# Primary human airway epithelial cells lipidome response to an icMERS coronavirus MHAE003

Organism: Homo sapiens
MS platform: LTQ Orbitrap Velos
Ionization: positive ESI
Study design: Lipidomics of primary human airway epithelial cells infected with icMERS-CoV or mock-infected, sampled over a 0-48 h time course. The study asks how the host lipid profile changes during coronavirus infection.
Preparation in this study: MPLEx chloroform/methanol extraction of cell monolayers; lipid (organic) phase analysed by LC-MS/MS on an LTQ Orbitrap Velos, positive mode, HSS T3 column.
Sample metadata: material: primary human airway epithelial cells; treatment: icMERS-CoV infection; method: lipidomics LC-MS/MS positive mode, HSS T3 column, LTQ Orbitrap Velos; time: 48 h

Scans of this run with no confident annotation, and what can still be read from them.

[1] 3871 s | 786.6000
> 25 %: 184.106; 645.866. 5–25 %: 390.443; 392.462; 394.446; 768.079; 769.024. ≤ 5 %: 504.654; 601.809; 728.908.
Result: Tentative composition C44H85NO8P+. Some main peaks are unassigned, so the spectrum may be mixed.

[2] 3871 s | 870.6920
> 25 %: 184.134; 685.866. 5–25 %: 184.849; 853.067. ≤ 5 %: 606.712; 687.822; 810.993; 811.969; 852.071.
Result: A weak lead: PC 42:2, C50H97NO8P, [M]+. Estimated probability 0.51.
Peak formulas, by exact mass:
m/z 184.134 C10H18NO2+

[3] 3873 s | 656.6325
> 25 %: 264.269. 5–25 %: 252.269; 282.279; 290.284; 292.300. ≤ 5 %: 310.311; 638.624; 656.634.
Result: Tentative composition C44H82NO2+. Estimated probability 0.83.
Peak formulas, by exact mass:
m/z 252.269 C17H34N+
m/z 264.269 C18H34N+
m/z 282.279 C18H36NO+
m/z 290.284 C20H36N+
m/z 292.300 C20H38N+
m/z 656.634 precursor

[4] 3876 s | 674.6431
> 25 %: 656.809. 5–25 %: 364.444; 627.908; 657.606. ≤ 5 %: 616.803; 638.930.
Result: The ion is C42H85NNaO3+. Another ion of the same compound would help confirm this. Some main peaks are unassigned, so the spectrum may be mixed.

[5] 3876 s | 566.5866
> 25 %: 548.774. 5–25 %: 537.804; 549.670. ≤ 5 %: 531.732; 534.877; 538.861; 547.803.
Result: Tentative composition C37H76NO2+. Some main peaks are unassigned, so the spectrum may be mixed.

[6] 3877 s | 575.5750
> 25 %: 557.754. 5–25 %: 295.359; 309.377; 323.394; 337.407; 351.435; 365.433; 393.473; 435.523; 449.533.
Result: Tentative composition C39H75O2+. Another ion of the same compound would help confirm this. Some main peaks are unassigned, so the spectrum may be mixed.

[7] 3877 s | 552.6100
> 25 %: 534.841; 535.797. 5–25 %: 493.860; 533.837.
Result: Reads as inorganic or metal-containing ion. Estimated probability 0.80.

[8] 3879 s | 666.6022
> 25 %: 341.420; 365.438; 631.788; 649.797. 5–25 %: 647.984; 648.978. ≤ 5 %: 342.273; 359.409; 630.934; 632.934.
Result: The ion is C41H80NO5+. This scan alone may not settle the call. Some main peaks are unassigned, so the spectrum may be mixed.

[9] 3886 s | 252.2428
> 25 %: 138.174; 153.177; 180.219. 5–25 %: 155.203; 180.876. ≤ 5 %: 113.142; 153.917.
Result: The ion is C15H30N3+. This scan alone may not settle the call. Some main peaks are unassigned, so the spectrum may be mixed.

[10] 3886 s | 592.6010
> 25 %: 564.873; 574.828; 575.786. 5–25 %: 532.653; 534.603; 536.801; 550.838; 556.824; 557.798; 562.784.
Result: Reads as inorganic or metal-containing ion. Estimated probability 0.65.

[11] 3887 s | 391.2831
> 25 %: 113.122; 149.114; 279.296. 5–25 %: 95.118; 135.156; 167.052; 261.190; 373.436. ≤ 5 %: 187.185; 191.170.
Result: The ion is C24H39O4+. This scan alone may not settle the call. Some main peaks are unassigned, so the spectrum may be mixed.

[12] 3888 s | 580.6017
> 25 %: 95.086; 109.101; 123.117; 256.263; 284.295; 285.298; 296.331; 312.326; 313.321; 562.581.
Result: C38H78NO2+; most likely C38H77NO2 as [M+H]+. No structure assigned. Estimated probability 0.89.
Peak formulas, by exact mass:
m/z 95.086 C7H11+
m/z 109.101 C8H13+
m/z 123.117 C9H15+
m/z 256.263 C16H34NO+
m/z 284.295 C18H38NO+
m/z 296.331 C20H42N+
m/z 312.326 C20H42NO+

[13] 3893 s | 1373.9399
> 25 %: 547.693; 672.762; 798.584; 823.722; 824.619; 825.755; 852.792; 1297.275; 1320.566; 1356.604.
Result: Tentative composition C75H139O17P2+. Another ion of the same compound would help confirm this. Some main peaks are unassigned, so the spectrum may be mixed.

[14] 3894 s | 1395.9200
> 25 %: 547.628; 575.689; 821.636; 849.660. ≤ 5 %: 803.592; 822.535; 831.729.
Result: Tentative composition C75H138NaO17P2+. This scan alone may not settle the call. Some main peaks are unassigned, so the spectrum may be mixed.

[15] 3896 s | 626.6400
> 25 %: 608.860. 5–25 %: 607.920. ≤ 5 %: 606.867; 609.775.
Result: Reads as inorganic or metal-containing ion. Estimated probability 0.80.

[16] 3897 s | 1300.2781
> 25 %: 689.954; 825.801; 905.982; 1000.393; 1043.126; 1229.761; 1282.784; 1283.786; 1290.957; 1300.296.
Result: Tentative composition C84H167N2O6+. Another ion of the same compound would help confirm this. Some main peaks are unassigned, so the spectrum may be mixed.

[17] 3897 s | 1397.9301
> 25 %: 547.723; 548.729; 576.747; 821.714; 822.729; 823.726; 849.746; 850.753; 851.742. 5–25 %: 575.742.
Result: Tentative composition C75H138NaO17P2+. The selected precursor is its M+2 isotope peak.

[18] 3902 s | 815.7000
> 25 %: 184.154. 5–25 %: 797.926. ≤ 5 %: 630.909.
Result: Tentative composition C47H96N2O6P+. Some main peaks are unassigned, so the spectrum may be mixed.

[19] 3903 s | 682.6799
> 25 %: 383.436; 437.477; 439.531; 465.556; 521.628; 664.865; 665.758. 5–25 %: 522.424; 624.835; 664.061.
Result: Reads as inorganic or metal-containing ion. Estimated probability 0.65.

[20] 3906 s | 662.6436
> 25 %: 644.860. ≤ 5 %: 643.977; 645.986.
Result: The ion is C43H84NO3+. This scan alone may not settle the call. Some main peaks are unassigned, so the spectrum may be mixed.

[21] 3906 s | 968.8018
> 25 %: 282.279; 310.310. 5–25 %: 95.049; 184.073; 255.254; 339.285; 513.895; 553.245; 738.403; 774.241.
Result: [M+H]+ of C57H110NO8P; a weak lead is CCCCCCCCC=CCCCCCCCC(=O)OC(COC=CCCCCCCCCCCCCCC)COP(=O)(O)OCCNC(=O)CCCCCCCCCCCCCCCCC or something close to it. Class: Glycerophospholipids. Estimated probability 0.50.
Peak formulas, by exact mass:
m/z 95.049 C6H7O+
m/z 184.073 C5H15NO4P+
m/z 282.279 C18H36NO+
m/z 310.310 C20H40NO+

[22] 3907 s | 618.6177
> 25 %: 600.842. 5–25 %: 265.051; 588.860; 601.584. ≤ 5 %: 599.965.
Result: The ion is C41H80NO2+. This scan alone may not settle the call. Some main peaks are unassigned, so the spectrum may be mixed.

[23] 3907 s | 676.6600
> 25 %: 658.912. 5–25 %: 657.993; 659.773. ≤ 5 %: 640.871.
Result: Reads as inorganic or metal-containing ion. Estimated probability 0.65.

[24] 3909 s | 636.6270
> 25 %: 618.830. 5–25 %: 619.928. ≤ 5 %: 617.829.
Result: Tentative composition C41H82NO3+. This scan alone may not settle the call.

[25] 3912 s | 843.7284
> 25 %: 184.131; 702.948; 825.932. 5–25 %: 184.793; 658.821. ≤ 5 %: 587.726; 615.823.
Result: Tentative composition C49H100N2O6P+. This scan alone may not settle the call. Some main peaks are unassigned, so the spectrum may be mixed.

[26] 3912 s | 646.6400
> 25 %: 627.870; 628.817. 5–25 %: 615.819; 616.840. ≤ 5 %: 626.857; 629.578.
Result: Reads as inorganic or metal-containing ion. This scan alone may not settle the call. Estimated probability 0.78.

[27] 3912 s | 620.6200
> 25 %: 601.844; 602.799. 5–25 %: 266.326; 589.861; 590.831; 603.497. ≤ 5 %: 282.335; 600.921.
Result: Reads as inorganic or metal-containing ion. Estimated probability 0.65.

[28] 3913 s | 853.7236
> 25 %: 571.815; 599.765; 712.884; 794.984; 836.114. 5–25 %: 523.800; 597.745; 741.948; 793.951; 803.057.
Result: Tentative composition C50H97N2O8+. Another ion of the same compound would help confirm this. Some main peaks are unassigned, so the spectrum may be mixed.

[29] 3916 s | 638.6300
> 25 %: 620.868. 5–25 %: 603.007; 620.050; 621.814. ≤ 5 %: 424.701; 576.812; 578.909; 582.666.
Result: Reads as inorganic or metal-containing ion. Estimated probability 0.65.

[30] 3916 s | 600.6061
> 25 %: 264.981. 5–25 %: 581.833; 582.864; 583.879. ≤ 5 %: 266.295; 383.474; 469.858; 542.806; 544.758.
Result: Reads as inorganic or metal-containing ion. Estimated probability 0.65.
